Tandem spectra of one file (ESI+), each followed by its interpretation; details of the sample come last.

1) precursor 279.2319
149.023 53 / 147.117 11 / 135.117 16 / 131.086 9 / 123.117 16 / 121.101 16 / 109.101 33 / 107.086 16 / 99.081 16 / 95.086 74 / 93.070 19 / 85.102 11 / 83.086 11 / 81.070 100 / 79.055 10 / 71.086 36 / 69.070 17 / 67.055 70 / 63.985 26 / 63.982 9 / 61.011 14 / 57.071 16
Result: By mass alone: 109.101 C8H13+, 95.086 C7H11+, 81.070 C6H9+, 71.086 C5H11+, 67.055 C5H7+. No confident formula. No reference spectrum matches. Retention 4.7 min.

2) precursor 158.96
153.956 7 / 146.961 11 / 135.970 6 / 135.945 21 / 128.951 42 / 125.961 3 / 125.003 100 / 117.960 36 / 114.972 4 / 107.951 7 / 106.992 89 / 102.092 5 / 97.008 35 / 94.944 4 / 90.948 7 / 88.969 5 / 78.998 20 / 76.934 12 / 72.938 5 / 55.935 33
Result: Likely calcium adduct ion: CaC4H2NO2Na+. (p = 0.69). Retention 4.7 min.

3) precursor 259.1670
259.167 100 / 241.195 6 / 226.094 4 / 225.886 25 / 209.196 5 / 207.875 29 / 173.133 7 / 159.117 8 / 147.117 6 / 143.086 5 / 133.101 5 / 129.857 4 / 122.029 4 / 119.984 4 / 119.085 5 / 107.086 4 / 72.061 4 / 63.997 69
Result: By mass alone: 147.117 C11H15+, 133.101 C10H13+, 119.085 C9H11+, 107.086 C8H11+. No confident formula. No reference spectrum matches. Retention 4.7 min.

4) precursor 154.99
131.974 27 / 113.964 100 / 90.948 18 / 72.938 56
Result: Likely inorganic or metal-containing ion. (p = 0.80). Retention 4.7 min.

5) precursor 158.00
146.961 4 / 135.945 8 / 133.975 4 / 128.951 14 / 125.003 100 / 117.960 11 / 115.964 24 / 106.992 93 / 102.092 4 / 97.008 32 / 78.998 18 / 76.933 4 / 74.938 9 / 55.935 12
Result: Likely inorganic or metal-containing ion. A better scan would help confirm this. (p = 0.78). Retention 4.7 min.

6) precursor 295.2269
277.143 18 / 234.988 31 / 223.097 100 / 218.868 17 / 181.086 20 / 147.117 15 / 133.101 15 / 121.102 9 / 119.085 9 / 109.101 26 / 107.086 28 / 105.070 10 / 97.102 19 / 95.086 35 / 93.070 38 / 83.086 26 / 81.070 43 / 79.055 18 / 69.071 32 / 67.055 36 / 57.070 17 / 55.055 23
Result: By mass alone: 95.086 C7H11+, 93.070 C7H9+, 81.070 C6H9+, 69.071 C5H9+, 67.055 C5H7+. No confident formula. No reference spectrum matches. Retention 4.7 min.

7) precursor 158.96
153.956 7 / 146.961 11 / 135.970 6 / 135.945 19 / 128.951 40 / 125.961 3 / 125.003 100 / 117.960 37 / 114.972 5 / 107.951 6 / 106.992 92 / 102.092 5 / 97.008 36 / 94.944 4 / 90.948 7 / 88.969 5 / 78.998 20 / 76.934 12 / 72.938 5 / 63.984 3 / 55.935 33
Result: Likely calcium adduct ion: CaC4H2NO2Na+. (p = 0.69). Retention 4.8 min.

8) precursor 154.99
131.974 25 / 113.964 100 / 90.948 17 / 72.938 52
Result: Likely inorganic or metal-containing ion. (p = 0.80). Retention 4.8 min.

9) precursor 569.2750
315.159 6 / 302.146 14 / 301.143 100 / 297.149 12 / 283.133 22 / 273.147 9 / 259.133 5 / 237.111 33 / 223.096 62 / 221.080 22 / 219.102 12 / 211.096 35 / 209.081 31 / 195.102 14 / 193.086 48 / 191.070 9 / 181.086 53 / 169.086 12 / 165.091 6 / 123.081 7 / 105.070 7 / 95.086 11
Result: By mass alone: 123.081 C8H11O+, 105.070 C8H9+, 95.086 C7H11+. No confident formula. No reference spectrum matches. Retention 4.8 min.

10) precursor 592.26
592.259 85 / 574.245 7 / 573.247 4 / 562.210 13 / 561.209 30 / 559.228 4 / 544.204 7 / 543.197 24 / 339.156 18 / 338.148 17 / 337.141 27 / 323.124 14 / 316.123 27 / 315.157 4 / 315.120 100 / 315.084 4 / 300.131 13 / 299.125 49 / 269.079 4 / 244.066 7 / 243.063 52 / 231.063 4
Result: Likely formula C32H40O9 ([M+Na]+, ion C32H40NaO9+). The selected precursor is its M+1 isotope peak. (p = 0.87). Retention 4.8 min.

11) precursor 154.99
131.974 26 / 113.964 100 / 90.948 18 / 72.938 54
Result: Likely inorganic or metal-containing ion. (p = 0.80). Retention 4.8 min.

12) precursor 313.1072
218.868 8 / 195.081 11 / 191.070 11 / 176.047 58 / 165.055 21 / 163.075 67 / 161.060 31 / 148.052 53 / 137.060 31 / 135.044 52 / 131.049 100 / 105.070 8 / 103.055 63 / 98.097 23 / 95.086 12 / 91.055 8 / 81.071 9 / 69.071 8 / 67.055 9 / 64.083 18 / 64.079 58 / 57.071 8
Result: By mass alone: 103.055 C8H7+, 98.097 C6H12N+, 95.086 C7H11+, 81.071 C6H9+, 67.055 C5H7+. No confident formula. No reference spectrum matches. Retention 4.8 min.

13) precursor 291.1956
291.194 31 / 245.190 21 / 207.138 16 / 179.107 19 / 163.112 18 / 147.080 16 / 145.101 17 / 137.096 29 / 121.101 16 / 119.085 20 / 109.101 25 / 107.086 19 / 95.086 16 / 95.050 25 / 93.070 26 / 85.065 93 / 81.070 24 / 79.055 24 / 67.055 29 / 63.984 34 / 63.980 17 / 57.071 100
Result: By mass alone: 109.101 C8H13+, 93.070 C7H9+, 85.065 C5H9O+, 67.055 C5H7+, 57.071 C4H9+. No confident formula. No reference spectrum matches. Retention 4.9 min.

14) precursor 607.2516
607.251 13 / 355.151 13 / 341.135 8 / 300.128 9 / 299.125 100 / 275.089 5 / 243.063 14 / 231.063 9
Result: No confident formula. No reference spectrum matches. Retention 4.9 min.

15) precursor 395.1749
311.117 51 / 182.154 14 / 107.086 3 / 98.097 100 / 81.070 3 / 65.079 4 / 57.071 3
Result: By mass alone: 98.097 C6H12N+. No confident formula. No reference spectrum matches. Retention 4.9 min.

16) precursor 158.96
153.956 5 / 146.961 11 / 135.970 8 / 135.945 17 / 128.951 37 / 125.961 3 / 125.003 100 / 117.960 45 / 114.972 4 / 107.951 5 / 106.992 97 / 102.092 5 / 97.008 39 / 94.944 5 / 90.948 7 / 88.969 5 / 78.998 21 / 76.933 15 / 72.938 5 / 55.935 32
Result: Likely calcium adduct ion: CaC4H2NO2Na+. (p = 0.69). Retention 4.9 min.

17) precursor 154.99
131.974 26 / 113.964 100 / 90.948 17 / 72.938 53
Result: Likely inorganic or metal-containing ion. (p = 0.80). Retention 4.9 min.

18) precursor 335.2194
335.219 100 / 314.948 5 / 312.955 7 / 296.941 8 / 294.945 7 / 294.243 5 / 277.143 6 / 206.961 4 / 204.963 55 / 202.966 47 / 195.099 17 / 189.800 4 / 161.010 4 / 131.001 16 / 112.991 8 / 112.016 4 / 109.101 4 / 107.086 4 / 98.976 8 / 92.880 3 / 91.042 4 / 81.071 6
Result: By mass alone: 109.101 C8H13+, 107.086 C8H11+, 81.071 C6H9+. No confident formula. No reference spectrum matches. Retention 4.9 min.

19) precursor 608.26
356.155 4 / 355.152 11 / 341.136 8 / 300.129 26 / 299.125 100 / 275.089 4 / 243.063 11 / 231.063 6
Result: No confident formula. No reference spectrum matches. Retention 4.9 min.

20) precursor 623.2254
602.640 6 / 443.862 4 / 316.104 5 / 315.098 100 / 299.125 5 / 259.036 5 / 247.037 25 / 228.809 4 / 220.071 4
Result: No confident formula. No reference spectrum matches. Retention 5.0 min.

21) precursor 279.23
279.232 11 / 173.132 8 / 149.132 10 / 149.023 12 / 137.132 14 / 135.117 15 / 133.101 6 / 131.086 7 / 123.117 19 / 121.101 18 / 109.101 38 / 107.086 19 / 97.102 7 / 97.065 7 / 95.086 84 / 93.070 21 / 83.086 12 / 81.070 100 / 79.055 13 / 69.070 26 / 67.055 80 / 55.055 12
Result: By mass alone: 137.132 C10H17+, 135.117 C10H15+, 79.055 C6H7+, 69.070 C5H9+, 67.055 C5H7+. No confident formula. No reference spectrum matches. Retention 5.0 min.

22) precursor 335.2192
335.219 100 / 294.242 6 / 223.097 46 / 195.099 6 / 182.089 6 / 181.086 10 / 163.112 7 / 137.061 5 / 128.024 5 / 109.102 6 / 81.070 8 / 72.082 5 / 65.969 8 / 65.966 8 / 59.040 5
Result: By mass alone: 109.102 C8H13+, 81.070 C6H9+. No confident formula. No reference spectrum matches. Retention 5.0 min.

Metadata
Sample origin: Euphorbiaceae
Mass spectrometer: Q-Exactive Plus
Preparation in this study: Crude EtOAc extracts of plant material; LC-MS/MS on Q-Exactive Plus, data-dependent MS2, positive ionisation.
Setting: New Caledonia
Extract: ethyl acetate
Material: plant crude extract
Method: Q-Exactive Plus, ddMS2, positive mode
Data set: New Caledonian Euphorbiaceae part2
MassIVE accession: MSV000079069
